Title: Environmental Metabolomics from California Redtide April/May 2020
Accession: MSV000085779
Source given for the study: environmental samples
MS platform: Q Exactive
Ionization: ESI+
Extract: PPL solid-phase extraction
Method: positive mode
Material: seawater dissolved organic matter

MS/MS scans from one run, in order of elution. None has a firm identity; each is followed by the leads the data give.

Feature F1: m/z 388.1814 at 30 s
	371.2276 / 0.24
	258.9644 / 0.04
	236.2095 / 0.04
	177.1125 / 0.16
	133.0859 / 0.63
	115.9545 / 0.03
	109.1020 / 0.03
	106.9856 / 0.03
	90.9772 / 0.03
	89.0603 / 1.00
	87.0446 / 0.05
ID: Candidate ion formulas, none certain: C14H30NO11+ (69% of fragment height). Top candidate: [M+NH4]+ of C14H26O11. If C14H30NO11+: fragments: 177.1125 C8H17O4+, 89.0603 C4H9O2+, 87.0446 C4H7O2+. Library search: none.

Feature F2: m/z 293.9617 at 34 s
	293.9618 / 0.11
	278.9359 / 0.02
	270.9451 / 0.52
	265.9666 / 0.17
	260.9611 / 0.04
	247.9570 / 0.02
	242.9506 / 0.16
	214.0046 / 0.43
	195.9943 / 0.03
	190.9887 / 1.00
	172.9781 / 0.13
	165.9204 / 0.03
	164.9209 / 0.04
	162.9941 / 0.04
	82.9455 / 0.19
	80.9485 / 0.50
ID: Likely inorganic or metal-containing ion.

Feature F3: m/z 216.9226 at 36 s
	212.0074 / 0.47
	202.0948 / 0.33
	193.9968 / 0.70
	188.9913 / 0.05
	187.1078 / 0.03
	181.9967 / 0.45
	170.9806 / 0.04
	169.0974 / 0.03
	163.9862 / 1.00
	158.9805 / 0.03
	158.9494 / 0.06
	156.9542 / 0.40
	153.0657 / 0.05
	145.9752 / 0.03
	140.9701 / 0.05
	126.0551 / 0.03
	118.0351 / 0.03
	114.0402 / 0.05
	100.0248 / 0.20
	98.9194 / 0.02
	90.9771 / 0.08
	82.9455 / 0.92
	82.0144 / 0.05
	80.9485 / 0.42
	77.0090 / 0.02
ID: Likely inorganic or metal-containing ion.

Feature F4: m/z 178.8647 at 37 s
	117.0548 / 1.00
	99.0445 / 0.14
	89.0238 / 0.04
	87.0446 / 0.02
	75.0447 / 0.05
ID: Formula: undetermined. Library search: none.

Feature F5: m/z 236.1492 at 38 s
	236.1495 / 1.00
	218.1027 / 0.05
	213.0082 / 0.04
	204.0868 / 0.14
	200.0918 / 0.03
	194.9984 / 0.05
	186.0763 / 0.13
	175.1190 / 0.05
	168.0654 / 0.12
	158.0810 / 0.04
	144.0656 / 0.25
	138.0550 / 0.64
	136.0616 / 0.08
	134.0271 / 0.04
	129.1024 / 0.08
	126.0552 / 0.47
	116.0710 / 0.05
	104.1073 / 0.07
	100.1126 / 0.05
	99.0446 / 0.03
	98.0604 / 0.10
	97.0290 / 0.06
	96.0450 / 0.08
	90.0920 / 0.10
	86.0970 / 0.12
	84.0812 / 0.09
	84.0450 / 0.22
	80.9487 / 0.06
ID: Mass differences fit C5H8O4 to 104.1073, C6H10O4 to 90.0920. Low-mass fragments fit 129.1024 C6H13N2O+, 116.0710 C5H10NO2+, 104.1073 C5H14NO+, 100.1126 C6H14N+, 90.0920 C4H12NO+, 86.0970 C5H12N+, 84.0812 C5H10N+. Formula: undetermined. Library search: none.

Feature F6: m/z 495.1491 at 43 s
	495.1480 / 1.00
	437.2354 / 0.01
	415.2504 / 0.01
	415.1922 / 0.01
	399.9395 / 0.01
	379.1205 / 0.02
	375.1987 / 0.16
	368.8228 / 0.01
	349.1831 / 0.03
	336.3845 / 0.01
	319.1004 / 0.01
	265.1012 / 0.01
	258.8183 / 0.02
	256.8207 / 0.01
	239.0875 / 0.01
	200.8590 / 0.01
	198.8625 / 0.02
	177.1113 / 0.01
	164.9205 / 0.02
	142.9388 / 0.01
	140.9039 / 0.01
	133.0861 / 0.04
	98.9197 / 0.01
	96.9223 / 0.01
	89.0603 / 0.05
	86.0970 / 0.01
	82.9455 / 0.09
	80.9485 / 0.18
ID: Low-mass fragments fit 89.0603 C4H9O2+. Formula: undetermined. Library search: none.

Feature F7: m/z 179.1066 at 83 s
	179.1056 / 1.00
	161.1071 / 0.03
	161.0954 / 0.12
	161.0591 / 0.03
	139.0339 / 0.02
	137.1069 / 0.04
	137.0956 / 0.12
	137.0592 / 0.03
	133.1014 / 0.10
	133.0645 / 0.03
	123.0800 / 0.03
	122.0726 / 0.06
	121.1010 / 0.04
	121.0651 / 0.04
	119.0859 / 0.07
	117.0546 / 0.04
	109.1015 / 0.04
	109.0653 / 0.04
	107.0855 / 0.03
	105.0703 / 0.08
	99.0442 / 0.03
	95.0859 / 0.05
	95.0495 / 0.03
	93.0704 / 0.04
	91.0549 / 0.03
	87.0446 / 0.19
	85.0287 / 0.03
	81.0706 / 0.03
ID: Mass differences fit C3H6 to 137.0592, C2H6O to 133.0645, C2H4O2 to 119.0859. Low-mass fragments fit 121.0651 C8H9O+, 119.0859 C9H11+, 109.1015 C8H13+, 109.0653 C7H9O+, 107.0855 C8H11+, 105.0703 C8H9+, 99.0442 C5H7O2+, 95.0859 C7H11+, 95.0495 C6H7O+, 93.0704 C7H9+, 91.0549 C7H7+, 87.0446 C4H7O2+, 85.0287 C4H5O2+, 81.0706 C6H9+. Formula: undetermined. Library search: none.

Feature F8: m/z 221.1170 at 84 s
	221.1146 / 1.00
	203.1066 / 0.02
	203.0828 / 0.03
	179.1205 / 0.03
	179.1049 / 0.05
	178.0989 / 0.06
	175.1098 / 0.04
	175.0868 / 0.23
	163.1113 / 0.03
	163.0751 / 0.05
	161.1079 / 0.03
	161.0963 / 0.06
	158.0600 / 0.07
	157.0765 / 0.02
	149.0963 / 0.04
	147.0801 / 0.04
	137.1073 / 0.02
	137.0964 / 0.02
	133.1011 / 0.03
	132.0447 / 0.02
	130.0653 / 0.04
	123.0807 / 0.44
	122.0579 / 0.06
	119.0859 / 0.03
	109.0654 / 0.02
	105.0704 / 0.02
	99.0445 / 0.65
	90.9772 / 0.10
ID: Low-mass fragments fit 161.1079 C10H13N2+, 161.0963 C11H13O+, 99.0445 C5H7O2+. Formula: undetermined. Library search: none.

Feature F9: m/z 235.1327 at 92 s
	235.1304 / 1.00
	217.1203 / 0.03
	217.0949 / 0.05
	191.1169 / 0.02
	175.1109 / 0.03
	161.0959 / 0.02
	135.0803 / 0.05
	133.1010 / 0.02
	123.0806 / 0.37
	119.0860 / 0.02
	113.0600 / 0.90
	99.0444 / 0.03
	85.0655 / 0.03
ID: Low-mass fragments fit 113.0600 C6H9O2+. Candidate ion formulas, none certain: C14H19O3+ (55% of fragment height). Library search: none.

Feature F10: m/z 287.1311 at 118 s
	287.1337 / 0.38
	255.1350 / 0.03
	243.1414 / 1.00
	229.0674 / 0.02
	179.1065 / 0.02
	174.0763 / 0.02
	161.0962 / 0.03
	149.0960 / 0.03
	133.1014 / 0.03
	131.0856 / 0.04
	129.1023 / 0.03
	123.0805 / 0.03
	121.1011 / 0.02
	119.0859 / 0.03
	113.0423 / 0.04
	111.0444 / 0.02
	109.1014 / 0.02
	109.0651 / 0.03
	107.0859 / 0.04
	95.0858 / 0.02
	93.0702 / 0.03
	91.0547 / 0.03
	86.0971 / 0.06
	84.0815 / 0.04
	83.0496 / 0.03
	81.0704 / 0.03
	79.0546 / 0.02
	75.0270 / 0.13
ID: Mass differences fit CO2 to 243.1414. Candidate ion formulas, none certain: C14H23O4S+ (76% of fragment height). Top candidate: [M+H]+ of C14H22O4S. If C14H23O4S+: peaks explained: 243.1414 C13H23O2S+, 113.0423 C6H9S+, 75.0270 C3H7S+. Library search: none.

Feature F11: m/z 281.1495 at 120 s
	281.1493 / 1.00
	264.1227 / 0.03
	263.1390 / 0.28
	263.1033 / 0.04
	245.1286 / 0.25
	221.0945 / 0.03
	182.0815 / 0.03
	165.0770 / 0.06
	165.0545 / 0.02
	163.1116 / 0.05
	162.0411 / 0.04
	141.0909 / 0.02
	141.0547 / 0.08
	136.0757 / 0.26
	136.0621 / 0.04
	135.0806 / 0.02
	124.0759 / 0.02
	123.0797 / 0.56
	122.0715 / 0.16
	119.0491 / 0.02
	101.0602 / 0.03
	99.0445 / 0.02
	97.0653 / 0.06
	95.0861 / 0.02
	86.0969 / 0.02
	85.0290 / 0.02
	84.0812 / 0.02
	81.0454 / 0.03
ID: Ion formula C14H21N2O4+; adduct and structure open.
Peak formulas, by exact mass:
- m/z 81.0454 C4H5N2+
- m/z 97.0653 C6H9O+
- m/z 101.0602 C5H9O2+
- m/z 136.0757 C8H10NO+
- m/z 141.0547 C7H9O3+
- m/z 163.1116 C11H15O+
- m/z 182.0815 C9H12NO3+ (loss of C5H9NO)
- m/z 245.1286 C14H17N2O2+ (loss of 2 H2O)
- m/z 263.1390 C14H19N2O3+ (loss of H2O)
- m/z 281.1493 C14H21N2O4+ precursor

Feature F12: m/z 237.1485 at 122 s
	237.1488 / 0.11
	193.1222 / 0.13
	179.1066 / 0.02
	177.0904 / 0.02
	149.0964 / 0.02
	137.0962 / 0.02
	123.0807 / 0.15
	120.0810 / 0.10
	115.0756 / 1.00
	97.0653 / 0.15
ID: Candidate ion formulas, none certain: C14H21O3+ (69% of fragment height). If C14H21O3+: peaks explained: 193.1222 C12H17O2+, 115.0756 C6H11O2+, 97.0653 C6H9O+. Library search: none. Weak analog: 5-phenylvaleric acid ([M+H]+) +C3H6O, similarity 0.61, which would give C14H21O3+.

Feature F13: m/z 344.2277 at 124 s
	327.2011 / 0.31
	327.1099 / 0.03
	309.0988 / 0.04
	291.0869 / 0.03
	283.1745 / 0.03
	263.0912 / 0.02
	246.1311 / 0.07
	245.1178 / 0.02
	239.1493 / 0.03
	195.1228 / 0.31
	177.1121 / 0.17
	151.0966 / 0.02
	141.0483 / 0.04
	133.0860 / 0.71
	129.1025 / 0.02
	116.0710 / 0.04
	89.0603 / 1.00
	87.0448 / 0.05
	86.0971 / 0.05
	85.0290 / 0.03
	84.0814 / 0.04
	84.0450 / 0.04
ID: Tentatively heptaethylene glycol, OCCOCCOCCOCCOCCOCCOCCO (C14H30O8, [M+NH4]+).
Candidates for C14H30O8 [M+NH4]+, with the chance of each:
- 0.51 heptaethylene glycol, OCCOCCOCCOCCOCCOCCOCCO
- 0.49 none of these
Peak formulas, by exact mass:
- m/z 87.0448 C4H7O2+
- m/z 89.0603 C4H9O2+
- m/z 177.1121 C8H17O4+
- m/z 195.1228 C8H19O5+

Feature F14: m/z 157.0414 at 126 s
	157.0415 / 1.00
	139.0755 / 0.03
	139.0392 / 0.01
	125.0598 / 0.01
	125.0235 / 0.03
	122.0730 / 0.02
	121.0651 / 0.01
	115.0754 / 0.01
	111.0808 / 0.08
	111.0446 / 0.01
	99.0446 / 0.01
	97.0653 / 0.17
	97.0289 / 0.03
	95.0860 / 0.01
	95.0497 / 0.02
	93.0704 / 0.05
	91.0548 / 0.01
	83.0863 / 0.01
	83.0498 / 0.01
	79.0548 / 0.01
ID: Low-mass fragments fit 121.0651 C8H9O+, 97.0653 C6H9O+, 95.0497 C6H7O+, 93.0704 C7H9+, 91.0548 C7H7+, 83.0498 C5H7O+, 79.0548 C6H7+. Formula: undetermined. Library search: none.

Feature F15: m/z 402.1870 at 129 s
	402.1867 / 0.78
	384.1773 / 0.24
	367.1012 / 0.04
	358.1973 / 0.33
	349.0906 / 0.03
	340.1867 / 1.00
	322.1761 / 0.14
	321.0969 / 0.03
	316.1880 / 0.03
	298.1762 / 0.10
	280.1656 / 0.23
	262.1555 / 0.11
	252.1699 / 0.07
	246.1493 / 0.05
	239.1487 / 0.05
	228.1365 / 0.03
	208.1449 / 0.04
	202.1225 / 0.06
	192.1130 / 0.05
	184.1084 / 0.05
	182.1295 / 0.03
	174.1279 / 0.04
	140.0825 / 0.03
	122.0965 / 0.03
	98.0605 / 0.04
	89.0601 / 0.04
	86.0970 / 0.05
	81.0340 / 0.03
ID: Best ion formula, uncertain: C17H28N3O8+.
